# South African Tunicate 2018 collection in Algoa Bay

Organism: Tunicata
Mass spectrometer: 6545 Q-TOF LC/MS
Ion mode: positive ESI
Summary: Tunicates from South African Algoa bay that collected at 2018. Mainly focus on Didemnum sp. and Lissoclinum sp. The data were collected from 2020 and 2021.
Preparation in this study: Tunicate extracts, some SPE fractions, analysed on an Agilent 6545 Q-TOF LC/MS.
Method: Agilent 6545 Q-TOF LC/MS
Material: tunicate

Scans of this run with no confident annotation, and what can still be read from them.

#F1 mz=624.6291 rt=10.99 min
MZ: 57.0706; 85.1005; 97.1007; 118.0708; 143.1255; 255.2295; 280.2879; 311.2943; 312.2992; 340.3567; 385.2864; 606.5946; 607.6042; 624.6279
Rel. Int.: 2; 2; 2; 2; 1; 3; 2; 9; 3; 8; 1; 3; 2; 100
label: C4H9+; C6H13+; C7H13+; -; -; C16H31O2+; -; C20H39O2+; -; C22H46NO+; -; -; C40H79O3+; C40H82NO3+ (precursor)
Call: Ion formula probably C40H82NO3+.

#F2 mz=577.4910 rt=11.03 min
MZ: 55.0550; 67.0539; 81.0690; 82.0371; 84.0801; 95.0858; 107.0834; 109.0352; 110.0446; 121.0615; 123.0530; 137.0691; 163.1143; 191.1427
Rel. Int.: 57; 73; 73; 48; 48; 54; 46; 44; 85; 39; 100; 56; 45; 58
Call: Small ions: 95.0858 C7H11+, 84.0801 C5H10N+, 81.0690 C6H9+, 67.0539 C5H7+, 55.0550 C4H7+.

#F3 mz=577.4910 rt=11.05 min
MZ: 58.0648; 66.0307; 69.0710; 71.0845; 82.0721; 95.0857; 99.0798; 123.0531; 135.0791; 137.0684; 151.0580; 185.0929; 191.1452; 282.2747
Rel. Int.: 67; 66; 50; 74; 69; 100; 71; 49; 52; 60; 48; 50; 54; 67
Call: Small ions: 95.0857 C7H11+, 71.0845 C5H11+, 58.0648 C3H8N+.

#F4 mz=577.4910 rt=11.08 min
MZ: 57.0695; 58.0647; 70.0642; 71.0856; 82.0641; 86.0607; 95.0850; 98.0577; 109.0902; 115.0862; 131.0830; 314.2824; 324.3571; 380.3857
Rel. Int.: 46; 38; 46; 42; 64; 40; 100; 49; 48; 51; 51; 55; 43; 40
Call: Small ions: 115.0862 C5H11N2O+, 95.0850 C7H11+, 86.0607 C4H8NO+, 82.0641 C5H8N+, 71.0856 C5H11+, 70.0642 C4H8N+, 58.0647 C3H8N+, 57.0695 C4H9+.

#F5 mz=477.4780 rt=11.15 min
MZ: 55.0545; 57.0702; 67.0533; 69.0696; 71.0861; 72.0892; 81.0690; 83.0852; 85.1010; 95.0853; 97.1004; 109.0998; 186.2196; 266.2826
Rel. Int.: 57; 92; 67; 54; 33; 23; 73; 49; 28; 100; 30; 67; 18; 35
label: C4H7+; C4H9+; C5H7+; C5H9+; C5H11+; -; C6H9+; C6H11+; C6H13+; C7H11+; C7H13+; -; -; C18H36N+
Call: Ion formula probably C31H61N2O+.
Ranked candidates for C31H60N2O [M+H]+: CCCCCC=CCC=CCCCCCCCCNC(=O)NCCCCCCCCCCCC (in silico) 0.18; other 0.82

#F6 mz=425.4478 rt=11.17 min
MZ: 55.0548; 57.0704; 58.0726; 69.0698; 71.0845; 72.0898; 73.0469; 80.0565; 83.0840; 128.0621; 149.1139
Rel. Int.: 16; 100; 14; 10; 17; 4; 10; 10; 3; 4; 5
label: C4H7+; C4H9+; -; C5H9+; C5H11+; -; -; -; -; -; -
Call: Ion formula probably C27H57N2O+.

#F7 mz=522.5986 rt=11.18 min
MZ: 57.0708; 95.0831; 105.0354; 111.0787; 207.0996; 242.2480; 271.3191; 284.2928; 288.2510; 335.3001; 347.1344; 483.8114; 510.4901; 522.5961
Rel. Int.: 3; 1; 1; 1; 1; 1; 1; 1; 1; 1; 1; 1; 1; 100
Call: Ion formula probably C36H76N+.

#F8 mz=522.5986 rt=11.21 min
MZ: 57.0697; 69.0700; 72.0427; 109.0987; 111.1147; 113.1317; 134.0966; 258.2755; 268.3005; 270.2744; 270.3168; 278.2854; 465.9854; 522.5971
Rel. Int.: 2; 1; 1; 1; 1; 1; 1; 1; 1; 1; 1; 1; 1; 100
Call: Ion formula probably C36H76N+.

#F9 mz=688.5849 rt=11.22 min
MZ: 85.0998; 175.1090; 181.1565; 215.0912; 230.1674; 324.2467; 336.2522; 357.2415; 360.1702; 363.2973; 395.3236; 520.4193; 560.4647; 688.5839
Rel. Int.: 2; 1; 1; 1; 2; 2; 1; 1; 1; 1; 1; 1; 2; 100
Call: Ion formula probably C43H78NO5+. A better scan would help confirm this.

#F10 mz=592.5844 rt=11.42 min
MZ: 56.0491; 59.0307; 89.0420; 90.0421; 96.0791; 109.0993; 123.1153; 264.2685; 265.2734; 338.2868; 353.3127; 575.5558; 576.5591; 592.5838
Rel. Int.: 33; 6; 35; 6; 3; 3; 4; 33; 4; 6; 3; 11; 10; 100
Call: Mass differences fit NH3 to 575.5558. Small ions: 56.0491 C3H6N+.

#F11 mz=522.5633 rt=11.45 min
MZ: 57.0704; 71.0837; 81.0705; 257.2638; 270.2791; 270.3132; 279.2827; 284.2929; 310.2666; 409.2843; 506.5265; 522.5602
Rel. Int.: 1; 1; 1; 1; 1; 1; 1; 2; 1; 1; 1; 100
label: C4H9+; -; C6H9+; -; C17H36NO+; C18H40N+; -; C18H38NO+; -; -; C34H68NO+; C35H72NO+ (precursor)
Call: [M+H]+ of C35H71NO; probably N-octadecylheptadecanamide, CCCCCCCCCCCCCCCCCCNC(=O)CCCCCCCCCCCCCCCC or a near isomer.
Ranked candidates for C35H71NO [M+H]+: N-octadecylheptadecanamide, CCCCCCCCCCCCCCCCCCNC(=O)CCCCCCCCCCCCCCCC 0.70; other 0.30

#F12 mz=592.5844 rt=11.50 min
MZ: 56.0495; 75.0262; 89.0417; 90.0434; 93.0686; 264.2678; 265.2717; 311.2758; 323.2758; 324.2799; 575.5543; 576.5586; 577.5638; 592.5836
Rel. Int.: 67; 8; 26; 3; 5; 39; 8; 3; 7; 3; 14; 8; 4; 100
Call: Mass differences fit NH3 to 575.5543. Small ions: 56.0495 C3H6N+.

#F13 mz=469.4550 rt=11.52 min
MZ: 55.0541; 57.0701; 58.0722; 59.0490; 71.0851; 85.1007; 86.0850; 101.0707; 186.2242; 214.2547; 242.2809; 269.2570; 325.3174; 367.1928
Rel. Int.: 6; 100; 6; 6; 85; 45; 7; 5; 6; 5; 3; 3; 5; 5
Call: Small ions: 101.0707 C4H9N2O+, 85.1007 C6H13+, 71.0851 C5H11+, 59.0490 C3H7O+, 57.0701 C4H9+, 55.0541 C4H7+.

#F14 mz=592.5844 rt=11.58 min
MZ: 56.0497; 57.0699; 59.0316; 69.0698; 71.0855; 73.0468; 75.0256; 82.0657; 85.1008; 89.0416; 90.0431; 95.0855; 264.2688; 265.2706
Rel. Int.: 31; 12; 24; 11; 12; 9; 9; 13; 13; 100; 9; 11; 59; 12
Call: Small ions: 95.0855 C7H11+, 85.1008 C6H13+, 82.0657 C5H8N+, 71.0855 C5H11+, 69.0698 C5H9+, 57.0699 C4H9+, 56.0497 C3H6N+.

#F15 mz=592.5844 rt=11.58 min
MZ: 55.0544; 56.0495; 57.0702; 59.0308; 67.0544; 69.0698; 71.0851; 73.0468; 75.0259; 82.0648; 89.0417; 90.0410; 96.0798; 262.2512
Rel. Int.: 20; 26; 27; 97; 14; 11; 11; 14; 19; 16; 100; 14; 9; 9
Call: Small ions: 96.0798 C6H10N+, 82.0648 C5H8N+, 71.0851 C5H11+, 69.0698 C5H9+, 67.0544 C5H7+, 57.0702 C4H9+, 56.0495 C3H6N+, 55.0544 C4H7+.

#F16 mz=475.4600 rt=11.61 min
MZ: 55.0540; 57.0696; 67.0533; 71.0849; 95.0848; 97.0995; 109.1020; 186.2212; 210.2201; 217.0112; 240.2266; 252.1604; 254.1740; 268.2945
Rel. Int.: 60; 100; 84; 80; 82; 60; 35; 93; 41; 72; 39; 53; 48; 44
label: C4H7+; C4H9+; C5H7+; C5H11+; C7H11+; -; -; C12H28N+; C14H28N+; -; -; -; -; -
Call: Ion formula probably C29H60N2NaO+. Another ion of the same compound would help confirm this.

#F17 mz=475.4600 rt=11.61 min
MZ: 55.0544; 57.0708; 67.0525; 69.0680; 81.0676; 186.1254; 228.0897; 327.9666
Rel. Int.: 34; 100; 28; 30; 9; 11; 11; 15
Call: Ion formula probably C29H60N2NaO+. Another ion of the same compound would help confirm this.

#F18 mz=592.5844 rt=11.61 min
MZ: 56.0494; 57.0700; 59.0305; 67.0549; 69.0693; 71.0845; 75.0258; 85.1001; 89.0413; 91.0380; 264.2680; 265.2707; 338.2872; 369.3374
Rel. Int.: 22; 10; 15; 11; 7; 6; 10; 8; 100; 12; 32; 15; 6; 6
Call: Small ions: 91.0380 C3H7O3+, 85.1001 C6H13+, 71.0845 C5H11+, 69.0693 C5H9+, 67.0549 C5H7+, 57.0700 C4H9+, 56.0494 C3H6N+.

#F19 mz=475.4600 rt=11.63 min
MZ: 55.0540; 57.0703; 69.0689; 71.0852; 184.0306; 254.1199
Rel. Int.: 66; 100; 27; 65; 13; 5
label: C4H7+; C4H9+; C5H9+; C5H11+; -; -
Call: Ion formula probably C29H60N2NaO+. Another ion of the same compound would help confirm this.

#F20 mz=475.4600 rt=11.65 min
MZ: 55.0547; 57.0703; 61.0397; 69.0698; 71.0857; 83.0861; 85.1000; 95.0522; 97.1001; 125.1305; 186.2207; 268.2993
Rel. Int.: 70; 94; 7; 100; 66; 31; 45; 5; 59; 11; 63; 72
label: C4H7+; C4H9+; -; C5H9+; C5H11+; C6H11+; C6H13+; -; C7H13+; -; C12H28N+; C18H38N+
Call: Ion formula probably C29H60N2NaO+. Another ion of the same compound would help confirm this.

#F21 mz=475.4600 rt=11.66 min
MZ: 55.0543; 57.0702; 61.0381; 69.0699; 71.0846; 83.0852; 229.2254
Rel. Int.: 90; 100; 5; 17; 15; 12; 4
label: C4H7+; C4H9+; -; C5H9+; C5H11+; C6H11+; C13H29N2O+
Call: Ion formula probably C29H60N2NaO+. Another ion of the same compound would help confirm this.

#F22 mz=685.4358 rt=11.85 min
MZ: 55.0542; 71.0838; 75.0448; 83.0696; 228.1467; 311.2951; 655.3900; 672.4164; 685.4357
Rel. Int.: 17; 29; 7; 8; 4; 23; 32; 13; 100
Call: Composition C42H63NaO4P+; not identified further. Another ion of the same compound would help confirm this.

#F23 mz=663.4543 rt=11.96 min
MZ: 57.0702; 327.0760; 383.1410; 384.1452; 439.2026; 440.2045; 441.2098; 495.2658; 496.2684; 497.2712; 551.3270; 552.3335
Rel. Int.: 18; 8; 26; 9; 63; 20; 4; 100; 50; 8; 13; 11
label: C4H9+ (piece *C(C)(C)C); C18H16O4P+; C22H24O4P+; -; C26H32O4P+; -; -; C30H40O4P+; -; -; C34H48O4P+; C34H49O4P+•
Call: Likely Tris(2,4-di-tert-butylphenyl)phosphate, CC(C)(C)c1ccc(OP(=O)(Oc2ccc(C(C)(C)C)cc2C(C)(C)C)Oc2ccc(C(C)(C)C)cc2C(C)(C)C)c(C(C)(C)C)c1 (C42H63O4P, [M+H]+). Likely class: Organic phosphoric acids and derivatives.
Ranked candidates for C42H63O4P [M+H]+: Tris(2,4-di-tert-butylphenyl)phosphate, CC(C)(C)c1ccc(OP(=O)(Oc2ccc(C(C)(C)C)cc2C(C)(C)C)Oc2ccc(C(C)(C)C)cc2C(C)(C)C)c(C(C)(C)C)c1 0.82; other 0.18

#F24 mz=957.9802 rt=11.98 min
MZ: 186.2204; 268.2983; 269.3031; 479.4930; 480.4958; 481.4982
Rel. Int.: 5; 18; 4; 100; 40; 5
label: C12H28N+; C18H38N+; -; C31H63N2O+; -; -
Call: Ion C62H125N4O2+, likely [2M+H]+ of C31H62N2O; structure open. Another ion of the same compound would help confirm this.

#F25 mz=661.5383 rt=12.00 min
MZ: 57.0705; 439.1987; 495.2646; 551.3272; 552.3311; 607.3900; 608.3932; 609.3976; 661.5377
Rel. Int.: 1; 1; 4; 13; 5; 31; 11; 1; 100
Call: Ion formula probably C39H74NaO6+. A better scan would help confirm this.

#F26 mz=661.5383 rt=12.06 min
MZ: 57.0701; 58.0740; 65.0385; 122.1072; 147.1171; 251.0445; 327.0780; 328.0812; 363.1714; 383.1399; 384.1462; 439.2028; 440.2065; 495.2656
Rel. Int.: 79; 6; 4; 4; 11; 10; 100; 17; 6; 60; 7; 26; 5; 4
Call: Ion formula probably C39H74NaO6+. A better scan would help confirm this.

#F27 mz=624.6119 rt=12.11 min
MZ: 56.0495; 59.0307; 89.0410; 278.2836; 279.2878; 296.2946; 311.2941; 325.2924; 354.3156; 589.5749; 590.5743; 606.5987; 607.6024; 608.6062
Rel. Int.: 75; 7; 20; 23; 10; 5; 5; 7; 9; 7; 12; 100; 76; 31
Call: Mass differences fit H2O to 606.5987. Candidate ion formulas, none certain: C43H78NO+ (56% of fragment height). If right, neutral C43H77NO, [M+H]+. If C43H78NO+: peaks explained: 606.5987 C43H76N+, 354.3156 C25H40N+, 296.2946 C19H38NO+, 278.2836 C19H36N+, 56.0495 C3H6N+.

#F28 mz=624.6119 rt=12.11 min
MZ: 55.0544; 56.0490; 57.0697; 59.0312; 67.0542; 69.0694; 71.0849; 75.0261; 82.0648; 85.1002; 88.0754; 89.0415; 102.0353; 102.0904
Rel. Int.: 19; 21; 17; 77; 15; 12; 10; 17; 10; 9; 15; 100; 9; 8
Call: Small ions: 88.0754 C4H10NO+, 85.1002 C6H13+, 82.0648 C5H8N+, 71.0849 C5H11+, 69.0694 C5H9+, 67.0542 C5H7+, 57.0697 C4H9+, 56.0490 C3H6N+, 55.0544 C4H7+.

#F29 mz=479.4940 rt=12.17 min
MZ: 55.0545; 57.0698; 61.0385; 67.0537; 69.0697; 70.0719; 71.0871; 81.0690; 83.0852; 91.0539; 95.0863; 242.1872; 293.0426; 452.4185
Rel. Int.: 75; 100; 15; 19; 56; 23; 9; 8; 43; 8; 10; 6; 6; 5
label: C4H7+; C4H9+; -; C5H7+; C5H9+; -; -; C6H9+; C6H11+; C7H7+; -; -; -; -
Call: Ion C31H63N2O+, likely [M+H]+ of C31H62N2O; structure open.
Ranked candidates for C31H62N2O [M+H]+: CCCCCCCCC=CCCCCCCCCNC(=O)NCCCCCCCCCCCC (in silico) 0.21; other 0.79
